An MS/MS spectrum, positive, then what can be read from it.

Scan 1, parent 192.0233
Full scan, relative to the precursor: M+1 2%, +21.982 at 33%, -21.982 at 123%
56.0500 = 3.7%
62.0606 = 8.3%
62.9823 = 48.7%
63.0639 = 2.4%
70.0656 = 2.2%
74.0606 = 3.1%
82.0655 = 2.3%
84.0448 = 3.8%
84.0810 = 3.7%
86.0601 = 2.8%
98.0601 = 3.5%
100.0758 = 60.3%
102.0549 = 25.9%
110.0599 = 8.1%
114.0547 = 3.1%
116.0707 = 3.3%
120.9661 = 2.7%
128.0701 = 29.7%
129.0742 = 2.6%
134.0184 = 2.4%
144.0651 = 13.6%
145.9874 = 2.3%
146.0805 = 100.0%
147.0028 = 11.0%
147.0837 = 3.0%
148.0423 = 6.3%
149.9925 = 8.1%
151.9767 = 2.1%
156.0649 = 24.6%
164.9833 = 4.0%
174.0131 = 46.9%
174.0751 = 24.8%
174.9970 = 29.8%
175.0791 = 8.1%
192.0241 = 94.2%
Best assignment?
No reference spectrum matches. Formula: undetermined. Losses from the precursor: NH3 to 174.9970, H2O to 174.0131, CH3NO to 147.0028, C5H7NO3 to 62.9823. Retention time: 85 s. Energy setting: 30.

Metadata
Species: Homo sapiens
Treatment: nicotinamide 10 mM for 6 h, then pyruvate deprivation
Strain: RKO
Method: positive mode, HSS T3 reversed phase
Time: 72 h pyruvate deprivation
Material: colorectal cancer cells
Sample metadata: genotype: wild-type
Project: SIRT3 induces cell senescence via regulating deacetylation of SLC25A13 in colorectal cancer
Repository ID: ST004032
